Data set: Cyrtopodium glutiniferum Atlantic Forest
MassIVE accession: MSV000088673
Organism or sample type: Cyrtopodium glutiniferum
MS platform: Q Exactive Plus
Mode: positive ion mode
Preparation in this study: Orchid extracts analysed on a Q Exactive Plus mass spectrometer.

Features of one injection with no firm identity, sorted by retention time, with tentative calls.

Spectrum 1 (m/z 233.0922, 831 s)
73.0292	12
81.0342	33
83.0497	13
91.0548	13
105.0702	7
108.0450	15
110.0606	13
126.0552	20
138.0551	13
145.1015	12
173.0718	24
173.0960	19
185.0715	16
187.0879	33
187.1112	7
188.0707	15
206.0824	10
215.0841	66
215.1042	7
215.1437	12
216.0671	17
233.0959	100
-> Neutral losses: NH3 to 216.0671, CH3NO to 188.0707, CH2O2 to 187.0879, C2H4O2 to 173.0718. Low-mass fragments fit 145.1015 C11H13+, 126.0552 C6H8NO2+, 110.0606 C6H8NO+, 108.0450 C6H6NO+, 105.0702 C8H9+, 91.0548 C7H7+, 83.0497 C5H7O+, 81.0342 C5H5O+, 73.0292 C3H5O2+.

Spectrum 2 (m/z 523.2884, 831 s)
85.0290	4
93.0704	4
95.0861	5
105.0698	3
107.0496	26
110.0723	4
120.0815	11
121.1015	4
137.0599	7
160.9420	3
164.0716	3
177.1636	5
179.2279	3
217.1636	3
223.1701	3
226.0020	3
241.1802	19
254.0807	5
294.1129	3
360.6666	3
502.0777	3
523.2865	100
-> Low-mass fragments fit 121.1015 C9H13+, 120.0815 C8H10N+, 110.0723 C5H8N3+, 107.0496 C7H7O+, 95.0861 C7H11+, 93.0704 C7H9+, 85.0290 C4H5O2+.

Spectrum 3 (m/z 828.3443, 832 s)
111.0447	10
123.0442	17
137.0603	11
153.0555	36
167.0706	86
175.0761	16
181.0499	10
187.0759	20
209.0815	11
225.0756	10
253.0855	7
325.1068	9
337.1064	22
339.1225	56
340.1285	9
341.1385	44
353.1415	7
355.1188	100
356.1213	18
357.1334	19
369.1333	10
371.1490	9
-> Tentatively COc1cc(C(O)C(CO)Oc2c(OC)cc(C(O)C(CO)Oc3c(OC)cc(C4Oc5c(OC)cc(C=CCO)cc5C4CO)cc3OC)cc2OC)ccc1O or a related isomer (C42H50O16, [M+NH4]+).
Peak assignments: 355.1188 C20H19O6+; 209.0815 C11H13O4+; 187.0759 C12H11O2+; 181.0499 C9H9O4+; 175.0761 C11H11O2+; 167.0706 C9H11O3+; 153.0555 C8H9O3+; 137.0603 C8H9O2+; 123.0442 C7H7O2+; 111.0447 C6H7O2+
Possible structures for C42H50O16 [M+NH4]+ (probability): 0.41 COc1cc(C(O)C(CO)Oc2c(OC)cc(C(O)C(CO)Oc3c(OC)cc(C4Oc5c(OC)cc(C=CCO)cc5C4CO)cc3OC)cc2OC)ccc1O; 0.08 Phyllostadimer A, COc1cc(C(O)C2COC(c3cc(OC)c(O)c(OC)c3)C(C3COC(C(O)c4ccc(O)c(OC)c4)COC3c3cc(OC)c(O)c(OC)c3)CO2)ccc1O; 0.51 none of these

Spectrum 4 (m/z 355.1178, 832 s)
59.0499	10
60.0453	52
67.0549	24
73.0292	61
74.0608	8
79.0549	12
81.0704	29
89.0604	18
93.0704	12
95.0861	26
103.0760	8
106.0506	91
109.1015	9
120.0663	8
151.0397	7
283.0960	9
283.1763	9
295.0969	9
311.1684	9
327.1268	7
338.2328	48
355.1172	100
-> Neutral losses: C2H4O2 to 295.0969. Low-mass fragments fit 120.0663 C4H10NO3+, 109.1015 C8H13+, 106.0506 C3H8NO3+, 103.0760 C5H11O2+, 95.0861 C7H11+, 93.0704 C7H9+, 89.0604 C4H9O2+, 81.0704 C6H9+, 79.0549 C6H7+, 74.0608 C3H8NO+, 73.0292 C3H5O2+, 67.0549 C5H7+, 59.0499 C3H7O+.

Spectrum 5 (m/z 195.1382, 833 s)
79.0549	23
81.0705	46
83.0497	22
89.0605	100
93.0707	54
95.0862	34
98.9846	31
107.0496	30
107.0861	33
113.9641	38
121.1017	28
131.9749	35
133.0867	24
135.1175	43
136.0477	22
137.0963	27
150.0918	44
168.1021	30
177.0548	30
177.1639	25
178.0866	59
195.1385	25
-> The ion is C12H19O2+.

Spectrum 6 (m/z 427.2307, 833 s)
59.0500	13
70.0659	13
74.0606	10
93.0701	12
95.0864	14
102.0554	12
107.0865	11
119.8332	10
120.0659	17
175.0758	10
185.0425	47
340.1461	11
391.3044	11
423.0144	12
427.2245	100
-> Low-mass fragments fit 120.0659 C4H10NO3+, 107.0865 C8H11+, 102.0554 C4H8NO2+, 95.0864 C7H11+, 93.0701 C7H9+, 74.0606 C3H8NO+, 70.0659 C4H8N+, 59.0500 C3H7O+.

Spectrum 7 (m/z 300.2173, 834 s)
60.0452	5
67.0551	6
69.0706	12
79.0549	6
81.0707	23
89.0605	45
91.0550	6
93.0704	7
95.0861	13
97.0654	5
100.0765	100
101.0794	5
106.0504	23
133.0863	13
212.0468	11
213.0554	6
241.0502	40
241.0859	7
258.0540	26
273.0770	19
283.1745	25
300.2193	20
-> Tentatively the lipid FA 13:1 amide of serine (C16H29NO4, [M+H]+).
Peak assignments: 300.2193 C16H30NO4+ (precursor); 106.0504 C3H8NO3+; 100.0765 C5H10NO+; 97.0654 C6H9O+; 95.0861 C7H11+; 93.0704 C7H9+; 91.0550 C7H7+; 81.0707 C6H9+; 79.0549 C6H7+; 69.0706 C5H9+; 67.0551 C5H7+; 60.0452 C2H6NO+

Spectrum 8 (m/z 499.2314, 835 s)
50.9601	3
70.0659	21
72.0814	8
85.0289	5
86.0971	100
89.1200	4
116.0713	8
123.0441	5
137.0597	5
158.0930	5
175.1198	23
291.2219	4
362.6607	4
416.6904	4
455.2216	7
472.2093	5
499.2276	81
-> Low-mass fragments fit 158.0930 C6H12N3O2+, 116.0713 C5H10NO2+, 86.0971 C5H12N+, 72.0814 C4H10N+, 70.0659 C4H8N+.
